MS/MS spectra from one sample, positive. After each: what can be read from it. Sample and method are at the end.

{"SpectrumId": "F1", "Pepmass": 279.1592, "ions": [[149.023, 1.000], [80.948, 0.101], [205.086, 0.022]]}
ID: C16H23O4+; most likely C16H22O4 as [M+H]+. No structure assigned. Likely class: Benzene and substituted derivatives. (p = 1.00). It comes off at 11 s. Collision energy 30.
Annotated peaks: 149.023 = C8H5O3+
Structure candidates for C16H22O4 [M+H]+, most likely first: Dibutyl phthalate, CCCCOC(=O)c1ccccc1C(=O)OCCCC 0.30 | Diisobutyl phthalate, CC(C)COC(=O)c1ccccc1C(=O)OCC(C)C 0.06 | other 0.64

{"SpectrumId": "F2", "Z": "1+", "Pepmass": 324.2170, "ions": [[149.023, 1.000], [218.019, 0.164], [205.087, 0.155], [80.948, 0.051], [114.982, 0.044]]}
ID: C18H30NO4+; most likely C18H26O4 as [M+NH4]+. No structure assigned. (p = 0.97). It comes off at 12 s. Collision energy 30.
Annotated peaks: 149.023 = C8H5O3+
Structure candidates for C18H26O4 [M+NH4]+, most likely first: 1-O-butyl 2-O-hexyl benzene-1,2-dicarboxylate, CCCCCCOC(=O)c1ccccc1C(=O)OCCCC 0.12 | other 0.88

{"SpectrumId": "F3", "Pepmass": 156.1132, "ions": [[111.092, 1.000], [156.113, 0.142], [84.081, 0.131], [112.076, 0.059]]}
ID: C7H14N3O+; most likely C7H13N3O as [M+H]+. No structure assigned. (p = 0.71). It comes off at 12 s. Collision energy 30.
Annotated peaks: 84.081 = C5H10N+ (loss of C2H4N2O) | 111.092 = C6H11N2+ (loss of CH3NO) | 112.076 = C6H10NO+ (loss of CH4N2) | 156.113 = C7H14N3O+ (precursor)

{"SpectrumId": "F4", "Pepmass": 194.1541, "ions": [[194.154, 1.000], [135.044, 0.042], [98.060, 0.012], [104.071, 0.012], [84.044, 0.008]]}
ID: Best ion formula, uncertain: C12H20NO+. This spectrum alone may not be enough to confirm it. It comes off at 12 s. Collision energy 30.

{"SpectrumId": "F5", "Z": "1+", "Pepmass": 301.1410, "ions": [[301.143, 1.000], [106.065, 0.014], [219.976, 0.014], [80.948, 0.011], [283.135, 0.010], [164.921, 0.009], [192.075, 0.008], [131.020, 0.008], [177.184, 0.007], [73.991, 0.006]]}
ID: The ion is C16H22NaO4+. This ion alone may not settle the call. It comes off at 12 s. Collision energy 30.

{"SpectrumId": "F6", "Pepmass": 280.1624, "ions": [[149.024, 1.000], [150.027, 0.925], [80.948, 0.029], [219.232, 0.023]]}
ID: C16H23O4+; most likely C16H22O4 as [M+H]+. No structure assigned. Likely class: Benzene and substituted derivatives. The selected precursor is its M+1 isotope peak. (p = 0.76). It comes off at 13 s. Collision energy 30.

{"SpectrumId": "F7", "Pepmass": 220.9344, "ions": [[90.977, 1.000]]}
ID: Reads as inorganic or metal-containing ion. (p = 0.65). It comes off at 13 s. Collision energy 30.

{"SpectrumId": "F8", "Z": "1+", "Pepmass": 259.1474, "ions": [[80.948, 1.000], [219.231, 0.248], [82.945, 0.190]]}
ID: Best ion formula, uncertain: C12H23N2O2S+. This ion alone may not settle the call. It comes off at 13 s. Collision energy 30.

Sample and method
Organism or sample type: Arabidopsis thaliana
Acquired on: Thermo Q Exactive HF hybrid Orbitrap
Method: lipidomics, CSH C18, positive mode
Material: plant tissue
Title: Arabidopsis Nit1 knockout metabolomics
Accession: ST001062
